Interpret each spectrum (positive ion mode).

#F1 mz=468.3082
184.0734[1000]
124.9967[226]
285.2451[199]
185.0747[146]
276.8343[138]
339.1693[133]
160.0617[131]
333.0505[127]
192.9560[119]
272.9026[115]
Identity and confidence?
Tentative composition C22H47NO7P+. Observed at 367 s.

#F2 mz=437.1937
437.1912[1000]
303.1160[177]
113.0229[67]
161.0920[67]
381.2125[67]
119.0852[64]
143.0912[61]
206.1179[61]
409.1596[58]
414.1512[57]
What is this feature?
Tentative composition C24H30NaO6+. A better scan would help confirm this. Observed at 368 s.

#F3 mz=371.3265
268.2646[1000] "C17H34NO+"
269.2659[139]
249.0301[96]
282.9132[88]
184.9233[87]
212.2097[85]
134.0230[81]
123.0347[80]
329.9813[80]
123.1185[78]
What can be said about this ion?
Tentative composition C21H43N2O3+. Observed at 368 s.

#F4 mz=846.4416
437.1934[1000] "C26H29O6+"
415.2100[274] "C24H31O6+"
119.0844[178]
416.2147[172] "C16H34NO11+"
135.0833[143]
437.2659[122] "C28H37O4+"
120.0890[95]
281.1369[78] "C15H21O5+"
233.1247[58]
429.4312[56]
What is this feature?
Tentative composition C48H64NO12+. Another ion of the same compound would help confirm this. Observed at 372 s.

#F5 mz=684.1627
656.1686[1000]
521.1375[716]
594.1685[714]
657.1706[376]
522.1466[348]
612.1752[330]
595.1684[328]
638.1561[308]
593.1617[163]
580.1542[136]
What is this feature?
Losses from the precursor: CO to 656.1686, CH2O2 to 638.1561. Observed at 378 s.

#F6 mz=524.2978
339.2899[1000] "C21H39O3+"
340.2920[394]
260.9100[118]
338.2857[115]
133.1003[110] "C10H13+"
88.0474[105]
245.2271[99] "C18H29+"
91.0563[98]
179.7882[96]
143.0911[95]
Annotation?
Tentative composition C24H47NO9P+. Observed at 404 s.

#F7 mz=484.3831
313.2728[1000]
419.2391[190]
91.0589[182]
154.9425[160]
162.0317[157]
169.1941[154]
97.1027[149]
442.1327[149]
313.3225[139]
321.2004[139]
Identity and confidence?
Low-mass fragments fit 169.1941 C12H25+. Observed at 413 s.

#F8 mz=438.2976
266.2835[1000] "C18H36N+"
267.2888[405]
284.2946[177] "C18H38NO+"
438.2965[160] "C21H45NO6P+ precursor"
420.2887[127] "C21H43NO5P+ loss of H2O"
155.0141[92]
130.9317[87]
364.2618[81] "C18H39NO4P+ loss of C3H6O2"
206.0917[78]
268.2994[74] "C18H38N+"
Identity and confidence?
Tentatively the lipid LPE O-16:1 (C21H44NO6P, [M+H]+). Observed at 415 s.

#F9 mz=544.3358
485.2624[1000] "C23H43NaO7P+ loss of C3H9N"
146.9819[495] "C2H5NaO4P+"
486.2654[436]
339.2878[421]
104.1061[400] "C5H14NO+"
544.3390[331] "C26H52NNaO7P+ precursor"
86.0984[307]
184.0736[220]
441.2415[199]
73.1017[164] "C5H13+"
What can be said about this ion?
Ion C26H52NNaO7P+, likely [M+Na]+ of C26H52NO7P; structure open. Likely class: Glycerophospholipids. Observed at 418 s.

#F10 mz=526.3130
341.3056[1000] "C21H41O3+"
342.3081[303]
339.2892[279] "C21H39O3+"
285.2751[171]
267.2639[102]
69.0186[89]
103.0742[87]
183.0439[81] "C12H7O2+"
340.2902[81]
353.7986[78]
Identity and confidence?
Tentative composition C24H49NO9P+. Observed at 432 s.

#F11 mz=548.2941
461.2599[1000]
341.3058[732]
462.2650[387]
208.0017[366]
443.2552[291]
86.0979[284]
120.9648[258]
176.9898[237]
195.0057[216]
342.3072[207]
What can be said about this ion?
Composition C24H48NNaO9P+; not identified further. Observed at 440 s.

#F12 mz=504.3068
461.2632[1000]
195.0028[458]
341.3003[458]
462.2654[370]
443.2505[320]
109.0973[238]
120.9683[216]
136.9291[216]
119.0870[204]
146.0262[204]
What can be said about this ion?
Tentatively the lipid LPE 18:0 (C23H48NO7P, [M+Na]+). Observed at 444 s.

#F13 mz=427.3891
324.3260[1000] "C21H42NO+"
85.0288[219] "C4H5O2+"
325.3302[159]
83.0870[97]
265.2566[92]
135.1138[91]
144.1037[57]
157.0507[57]
283.2279[57] "C17H31O3+"
107.0864[56] "C8H11+"
Annotation?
Ion C25H51N2O3+, likely [M+H]+ of C25H50N2O3; structure open. Observed at 447 s.
Candidates for C25H50N2O3 [M+H]+, with the chance of each: carboxymethyl-dimethyl-[3-(octadecanoylamino)propyl]azanium, CCCCCCCCCCCCCCCCCC(=O)NCCC[N+](C)(C)CC(=O)[O-], p=38% | CC(C)CCCCCCCCCCCCCCC(=O)NCCC[N+](C)(C)CC(=O)[O-], p=8% | other, p=54%

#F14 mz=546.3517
487.2794[1000] "C23H45NaO7P+ loss of C3H9N"
104.1076[815] "C5H14NO+"
546.3505[370] "C26H54NNaO7P+ precursor"
146.9841[316] "C4H4O4P+"
488.2849[226]
184.0732[191]
461.2639[168] "C21H43NaO7P+ loss of C5H11N"
443.2664[151]
341.3048[124] "C21H41O3+"
489.3047[118]
What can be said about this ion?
Tentatively the lipid LPC 18:0 (C26H54NO7P, [M+Na]+). Observed at 448 s.

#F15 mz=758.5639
184.0732[1000] "C5H15NO4P+"
397.2831[97]
474.2318[97]
98.9528[94]
193.0995[93] "C8H18O3P+"
241.2277[93]
104.1060[83] "C5H14NO+"
399.2507[81]
585.5161[81]
332.2816[80] "C18H38NO4+"
Which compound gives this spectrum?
Ion C42H81NO8P+, likely [M+H]+ of C42H80NO8P; structure open. Likely class: Glycerophospholipids. A better scan would help confirm this. Observed at 455 s.

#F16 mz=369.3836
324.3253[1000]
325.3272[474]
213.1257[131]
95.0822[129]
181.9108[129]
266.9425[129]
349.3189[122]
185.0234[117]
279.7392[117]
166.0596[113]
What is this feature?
Ion C23H49N2O+, likely [M+H]+ of C23H48N2O; structure open. Much of the strong signal is not assigned to this ion. Observed at 475 s.

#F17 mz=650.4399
184.0738[1000] "C5H15NO4P+"
322.2695[327]
204.0569[145]
321.2543[145] "C17H38O3P+"
355.2774[145]
545.2523[132]
266.1766[130] "C15H24NO3+"
131.0481[127]
319.2302[125] "C23H29N+•"
325.2114[125]
Identity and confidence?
Tentatively the lipid PC 25:1;O (C33H64NO9P, [M+H]+). Observed at 475 s.

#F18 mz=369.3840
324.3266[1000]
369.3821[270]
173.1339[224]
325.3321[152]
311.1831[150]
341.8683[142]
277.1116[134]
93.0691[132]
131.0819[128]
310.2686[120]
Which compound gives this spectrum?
Ion C23H49N2O+, likely [M+H]+ of C23H48N2O; structure open. Observed at 507 s.

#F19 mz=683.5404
353.2648[1000] "C19H38NaO4+"
354.2692[131]
184.0781[111]
129.0825[101]
598.3920[97]
127.1475[95] "C9H19+"
248.1275[92]
191.0801[91]
368.7831[90]
524.9469[87]
What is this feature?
Tentative composition C38H76NaO8+. A better scan would help confirm this. Observed at 511 s.

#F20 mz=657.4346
323.1856[1000] "C18H27O5+"
267.1226[622] "C14H19O5+"
415.1741[308] "C23H27O7+"
268.1253[192]
527.2970[191] "C31H43O7+"
434.1864[163]
433.1840[161] "C23H29O8+"
219.1739[154] "C15H23O+"
471.2391[135] "C27H35O7+"
324.1885[132]
Identity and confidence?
Tentatively CC(C)(C)c1cc(CCC(=O)OCC(CO)(CO)COC(=O)CCc2cc(C(C)(C)C)c(O)c(C(C)(C)C)c2)cc(C(C)(C)C)c1O (C39H60O8, [M+H]+). Observed at 515 s.
Candidates for C39H60O8 [M+H]+, with the chance of each: CC(C)(C)c1cc(CCC(=O)OCC(CO)(CO)COC(=O)CCc2cc(C(C)(C)C)c(O)c(C(C)(C)C)c2)cc(C(C)(C)C)c1O, p=62% | CC(C)(C)c1cc(CCC(=O)OCC(C)(COC(=O)CCc2cc(C(C)(C)C)c(O)c(C(C)(C)C)c2)C(O)O)cc(C(C)(C)C)c1O, p=7% | other, p=31%

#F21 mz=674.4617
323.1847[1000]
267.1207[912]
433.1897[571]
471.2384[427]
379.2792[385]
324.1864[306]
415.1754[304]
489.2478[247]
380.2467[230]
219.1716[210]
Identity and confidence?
Composition C39H64NO8+; not identified further. A better scan would help confirm this. Observed at 517 s.

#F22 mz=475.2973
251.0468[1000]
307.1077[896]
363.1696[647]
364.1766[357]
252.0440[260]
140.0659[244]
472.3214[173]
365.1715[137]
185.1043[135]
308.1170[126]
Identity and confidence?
Tentative composition C28H44O4P+. Observed at 520 s.

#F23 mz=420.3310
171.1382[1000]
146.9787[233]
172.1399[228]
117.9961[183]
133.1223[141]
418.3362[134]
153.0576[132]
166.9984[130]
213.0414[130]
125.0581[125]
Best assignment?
Composition C22H46NO6+; not identified further. A better scan would help confirm this. Observed at 522 s.

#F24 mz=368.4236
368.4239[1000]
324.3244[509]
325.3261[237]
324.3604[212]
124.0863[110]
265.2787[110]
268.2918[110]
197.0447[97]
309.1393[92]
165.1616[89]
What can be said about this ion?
Tentative composition C25H54N+. A better scan would help confirm this. Observed at 541 s.

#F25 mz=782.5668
184.0732[1000] "C5H15NO4P+"
146.9806[114]
780.5510[106]
185.0738[65]
782.5706[64] "C44H81NO8P+ precursor"
723.4897[52]
598.4887[45]
262.9138[44]
597.4713[44]
266.8414[42]
What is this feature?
Likely the lipid PC 36:4 (C44H80NO8P, [M+H]+). Observed at 545 s.

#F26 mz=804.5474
184.0732[1000] "C5H15NO4P+"
804.5535[324]
185.0796[175]
413.2937[163] "C26H39NO3+•"
621.5004[153]
146.9848[149] "C4H4O4P+"
622.4866[131]
266.9910[110]
802.6868[110]
158.1185[103] "C8H16NO2+"
What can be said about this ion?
Likely the lipid PC 38:7 (C46H78NO8P, [M+H]+). A better scan would help confirm this. Observed at 560 s.

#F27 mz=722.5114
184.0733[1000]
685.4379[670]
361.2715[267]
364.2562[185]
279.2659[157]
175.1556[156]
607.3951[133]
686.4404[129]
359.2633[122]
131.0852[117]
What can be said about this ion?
Tentative composition C41H73NO7P+. A better scan would help confirm this. Observed at 570 s.

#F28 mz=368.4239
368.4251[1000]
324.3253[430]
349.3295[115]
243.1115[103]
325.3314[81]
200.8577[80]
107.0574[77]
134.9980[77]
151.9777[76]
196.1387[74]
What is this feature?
Tentative composition C25H54N+. A better scan would help confirm this. Observed at 572 s.

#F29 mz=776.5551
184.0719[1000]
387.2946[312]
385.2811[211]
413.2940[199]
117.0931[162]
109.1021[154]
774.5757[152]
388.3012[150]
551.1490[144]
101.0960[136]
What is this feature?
Low-mass fragments fit 109.1021 C8H13+. Observed at 575 s.

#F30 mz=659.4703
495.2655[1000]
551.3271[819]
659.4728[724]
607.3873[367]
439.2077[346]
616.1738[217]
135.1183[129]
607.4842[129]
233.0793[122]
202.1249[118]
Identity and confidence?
Tentative composition C34H68NaO10+. Another ion of the same compound would help confirm this. Much of the strong signal is not assigned to this ion. Observed at 577 s.

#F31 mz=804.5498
184.0730[1000] "C5H15NO4P+"
283.9960[155] "C10H7NO7P+"
185.0750[124]
622.4866[105]
745.4816[93] "C43H70O8P+ loss of C3H9N"
746.4698[89]
175.1275[85]
804.5508[85] "C46H79NO8P+ precursor"
121.0668[80]
340.9943[78]
What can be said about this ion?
Tentatively the lipid PC 38:7 (C46H78NO8P, [M+H]+). Observed at 580 s.

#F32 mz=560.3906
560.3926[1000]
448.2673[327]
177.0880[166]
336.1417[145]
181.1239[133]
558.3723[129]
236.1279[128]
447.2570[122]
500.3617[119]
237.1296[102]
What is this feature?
Tentative composition C31H55NNaO6+. A better scan would help confirm this. Observed at 581 s.

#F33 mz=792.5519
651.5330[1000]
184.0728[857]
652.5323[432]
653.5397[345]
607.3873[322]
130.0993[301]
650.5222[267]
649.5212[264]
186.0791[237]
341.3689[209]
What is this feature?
Tentative composition C45H79NO8P+. Observed at 584 s.

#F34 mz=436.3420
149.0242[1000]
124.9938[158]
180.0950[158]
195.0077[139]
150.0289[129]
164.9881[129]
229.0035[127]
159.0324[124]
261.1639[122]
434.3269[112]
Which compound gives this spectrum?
Tentative composition C26H46NO4+. Observed at 592 s.

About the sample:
Source: Mus musculus
MS platform: maXis
Study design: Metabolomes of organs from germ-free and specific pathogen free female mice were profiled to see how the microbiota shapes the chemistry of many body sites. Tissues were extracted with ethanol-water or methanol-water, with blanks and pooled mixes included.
Run details: extract: ethanol-water (9:1); method: extraction ethanol-water (9:1); C18 positive ESI; health: healthy; genotype: specific pathogen free; sex: female
Project: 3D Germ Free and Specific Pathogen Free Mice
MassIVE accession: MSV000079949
